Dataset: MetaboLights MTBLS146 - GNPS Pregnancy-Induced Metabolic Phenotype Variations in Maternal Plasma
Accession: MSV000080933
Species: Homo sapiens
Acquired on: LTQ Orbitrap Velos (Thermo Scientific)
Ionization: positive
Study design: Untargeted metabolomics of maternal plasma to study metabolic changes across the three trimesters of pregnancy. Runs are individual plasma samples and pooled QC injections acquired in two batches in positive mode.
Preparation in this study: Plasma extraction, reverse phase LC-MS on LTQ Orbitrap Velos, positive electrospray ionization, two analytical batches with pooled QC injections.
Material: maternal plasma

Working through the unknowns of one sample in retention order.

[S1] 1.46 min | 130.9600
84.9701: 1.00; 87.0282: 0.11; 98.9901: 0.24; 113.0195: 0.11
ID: Likely inorganic or metal-containing ion. This scan alone may not settle the call.

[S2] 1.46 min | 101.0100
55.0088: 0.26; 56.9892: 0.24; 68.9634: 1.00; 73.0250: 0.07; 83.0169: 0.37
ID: Likely inorganic or metal-containing ion. This scan alone may not settle the call.

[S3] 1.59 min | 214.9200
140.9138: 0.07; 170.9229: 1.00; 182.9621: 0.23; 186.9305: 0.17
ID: Likely inorganic or metal-containing ion.

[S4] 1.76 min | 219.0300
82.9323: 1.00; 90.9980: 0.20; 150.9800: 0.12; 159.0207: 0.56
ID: Likely inorganic or metal-containing ion. This scan alone may not settle the call.

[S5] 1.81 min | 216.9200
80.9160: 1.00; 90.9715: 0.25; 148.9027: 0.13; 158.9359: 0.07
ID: Likely inorganic or metal-containing ion. This scan alone may not settle the call.

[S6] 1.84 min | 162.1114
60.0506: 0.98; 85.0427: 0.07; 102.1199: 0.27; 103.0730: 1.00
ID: Best ion formula, uncertain: C7H16NO3+. This scan alone may not settle the call. Some main peaks are unassigned, so the spectrum may be mixed.

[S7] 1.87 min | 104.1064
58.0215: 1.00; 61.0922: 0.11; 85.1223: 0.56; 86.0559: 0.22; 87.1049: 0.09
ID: Best ion formula, uncertain: C5H14NO+. This scan alone may not settle the call. Some main peaks are unassigned, so the spectrum may be mixed.

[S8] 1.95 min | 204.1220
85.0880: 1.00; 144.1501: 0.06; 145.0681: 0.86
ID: The ion is C9H18NO4+. This scan alone may not settle the call.

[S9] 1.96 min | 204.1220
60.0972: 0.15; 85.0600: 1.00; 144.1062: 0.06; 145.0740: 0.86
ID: The ion is C9H18NO4+. This scan alone may not settle the call. Some main peaks are unassigned, so the spectrum may be mixed.

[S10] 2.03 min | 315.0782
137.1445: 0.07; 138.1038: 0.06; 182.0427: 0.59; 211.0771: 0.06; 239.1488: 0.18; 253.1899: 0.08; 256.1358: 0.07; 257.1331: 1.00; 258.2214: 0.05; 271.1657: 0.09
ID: Best ion formula, uncertain: C10H16N2NaO8+. This scan alone may not settle the call. Some main peaks are unassigned, so the spectrum may be mixed.

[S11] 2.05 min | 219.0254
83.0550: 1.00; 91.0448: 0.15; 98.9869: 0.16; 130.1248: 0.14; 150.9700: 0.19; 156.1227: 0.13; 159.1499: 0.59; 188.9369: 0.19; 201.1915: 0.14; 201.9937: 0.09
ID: Likely inorganic or metal-containing ion. This scan alone may not settle the call.

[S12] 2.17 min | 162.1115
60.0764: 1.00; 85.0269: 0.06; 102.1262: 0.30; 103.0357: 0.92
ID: Best ion formula, uncertain: C7H16NO3+. Some main peaks are unassigned, so the spectrum may be mixed.

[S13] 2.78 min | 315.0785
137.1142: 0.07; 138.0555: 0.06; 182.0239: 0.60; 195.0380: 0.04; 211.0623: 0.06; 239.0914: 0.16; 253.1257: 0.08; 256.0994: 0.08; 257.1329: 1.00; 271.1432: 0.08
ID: Best ion formula, uncertain: C10H16N2NaO8+. This scan alone may not settle the call. Some main peaks are unassigned, so the spectrum may be mixed.

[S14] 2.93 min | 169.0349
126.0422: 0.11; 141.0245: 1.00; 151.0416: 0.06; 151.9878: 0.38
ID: Best ion formula, uncertain: C5H5N4O3+. This scan alone may not settle the call. Some main peaks are unassigned, so the spectrum may be mixed.

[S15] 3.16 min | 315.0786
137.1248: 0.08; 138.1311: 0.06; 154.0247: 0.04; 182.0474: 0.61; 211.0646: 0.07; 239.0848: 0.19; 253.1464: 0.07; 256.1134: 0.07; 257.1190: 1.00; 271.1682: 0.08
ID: Best ion formula, uncertain: C10H16N2NaO8+. This scan alone may not settle the call. Some main peaks are unassigned, so the spectrum may be mixed.

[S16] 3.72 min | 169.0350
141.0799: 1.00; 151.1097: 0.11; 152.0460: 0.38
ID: The ion is C5H5N4O3+. This scan alone may not settle the call. Some main peaks are unassigned, so the spectrum may be mixed.

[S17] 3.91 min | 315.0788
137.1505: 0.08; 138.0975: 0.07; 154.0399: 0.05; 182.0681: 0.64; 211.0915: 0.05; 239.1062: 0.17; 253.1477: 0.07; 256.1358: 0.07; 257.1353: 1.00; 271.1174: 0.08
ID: The ion is C10H16N2NaO8+. This scan alone may not settle the call. Some main peaks are unassigned, so the spectrum may be mixed.

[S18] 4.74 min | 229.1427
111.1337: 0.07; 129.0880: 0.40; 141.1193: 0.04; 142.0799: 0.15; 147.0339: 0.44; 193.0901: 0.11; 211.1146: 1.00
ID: Best ion formula, uncertain: C12H21O4+. This scan alone may not settle the call. Some main peaks are unassigned, so the spectrum may be mixed.

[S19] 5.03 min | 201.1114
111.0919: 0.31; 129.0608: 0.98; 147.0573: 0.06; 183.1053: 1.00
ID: Best ion formula, uncertain: C10H17O4+. This scan alone may not settle the call. Some main peaks are unassigned, so the spectrum may be mixed.

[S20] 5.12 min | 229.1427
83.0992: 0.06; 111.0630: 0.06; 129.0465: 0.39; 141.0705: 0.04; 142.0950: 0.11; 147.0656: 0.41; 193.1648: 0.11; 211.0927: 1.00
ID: The ion is C12H21O4+. This scan alone may not settle the call. Some main peaks are unassigned, so the spectrum may be mixed.

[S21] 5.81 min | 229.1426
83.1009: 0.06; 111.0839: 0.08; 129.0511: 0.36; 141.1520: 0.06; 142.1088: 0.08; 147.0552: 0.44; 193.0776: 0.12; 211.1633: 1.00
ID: The ion is C12H21O4+. This scan alone may not settle the call. Some main peaks are unassigned, so the spectrum may be mixed.

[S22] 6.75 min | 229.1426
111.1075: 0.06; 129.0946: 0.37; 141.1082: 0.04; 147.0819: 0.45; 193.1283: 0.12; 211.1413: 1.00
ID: Best ion formula, uncertain: C12H21O4+. Some main peaks are unassigned, so the spectrum may be mixed.

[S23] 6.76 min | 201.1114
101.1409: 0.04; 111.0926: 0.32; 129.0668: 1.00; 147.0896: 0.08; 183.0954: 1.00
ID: Best ion formula, uncertain: C10H17O4+. This scan alone may not settle the call. Some main peaks are unassigned, so the spectrum may be mixed.

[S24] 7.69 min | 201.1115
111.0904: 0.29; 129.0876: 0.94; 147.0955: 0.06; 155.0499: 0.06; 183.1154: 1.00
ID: Best ion formula, uncertain: C10H17O4+. This scan alone may not settle the call. Some main peaks are unassigned, so the spectrum may be mixed.

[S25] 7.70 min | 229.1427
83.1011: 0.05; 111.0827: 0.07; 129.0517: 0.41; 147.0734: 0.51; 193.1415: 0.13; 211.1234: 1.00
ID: Best ion formula, uncertain: C12H21O4+. This scan alone may not settle the call. Some main peaks are unassigned, so the spectrum may be mixed.

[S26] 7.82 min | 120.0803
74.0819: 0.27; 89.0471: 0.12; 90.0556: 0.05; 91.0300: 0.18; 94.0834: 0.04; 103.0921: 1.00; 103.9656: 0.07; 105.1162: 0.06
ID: Best ion formula, uncertain: C8H10N+. This scan alone may not settle the call. Some main peaks are unassigned, so the spectrum may be mixed.

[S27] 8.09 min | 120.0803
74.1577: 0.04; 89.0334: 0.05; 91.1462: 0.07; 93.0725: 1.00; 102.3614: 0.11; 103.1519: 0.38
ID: Best ion formula, uncertain: C8H10N+. This scan alone may not settle the call. Some main peaks are unassigned, so the spectrum may be mixed.

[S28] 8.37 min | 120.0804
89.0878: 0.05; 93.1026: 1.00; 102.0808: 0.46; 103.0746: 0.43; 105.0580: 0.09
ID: Best ion formula, uncertain: C8H10N+. This scan alone may not settle the call. Some main peaks are unassigned, so the spectrum may be mixed.

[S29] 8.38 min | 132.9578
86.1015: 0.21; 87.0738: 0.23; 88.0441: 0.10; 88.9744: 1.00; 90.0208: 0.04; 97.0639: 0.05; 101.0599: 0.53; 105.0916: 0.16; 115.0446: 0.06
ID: Likely inorganic or metal-containing ion. This scan alone may not settle the call.

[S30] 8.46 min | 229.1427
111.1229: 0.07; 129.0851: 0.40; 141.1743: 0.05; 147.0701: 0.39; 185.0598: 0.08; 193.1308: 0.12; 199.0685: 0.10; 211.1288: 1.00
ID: Best ion formula, uncertain: C12H21O4+. This scan alone may not settle the call.

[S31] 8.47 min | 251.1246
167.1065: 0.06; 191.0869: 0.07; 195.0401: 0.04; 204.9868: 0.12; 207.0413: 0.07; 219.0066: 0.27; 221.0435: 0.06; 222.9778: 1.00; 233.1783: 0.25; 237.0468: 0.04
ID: Best ion formula, uncertain: C12H20NaO4+. Another ion of the same compound would help confirm this. Some main peaks are unassigned, so the spectrum may be mixed.

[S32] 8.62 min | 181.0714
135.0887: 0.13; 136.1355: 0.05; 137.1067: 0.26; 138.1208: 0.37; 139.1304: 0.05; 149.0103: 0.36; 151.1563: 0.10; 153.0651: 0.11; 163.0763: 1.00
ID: Best ion formula, uncertain: C7H9N4O2+. This scan alone may not settle the call. Some main peaks are unassigned, so the spectrum may be mixed.

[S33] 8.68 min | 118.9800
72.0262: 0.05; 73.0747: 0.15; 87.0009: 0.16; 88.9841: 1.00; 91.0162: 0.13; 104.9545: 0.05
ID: Likely inorganic or metal-containing ion. This scan alone may not settle the call.

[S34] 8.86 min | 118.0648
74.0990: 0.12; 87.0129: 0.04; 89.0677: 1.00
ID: Best ion formula, uncertain: C8H8N+. This scan alone may not settle the call. Some main peaks are unassigned, so the spectrum may be mixed.
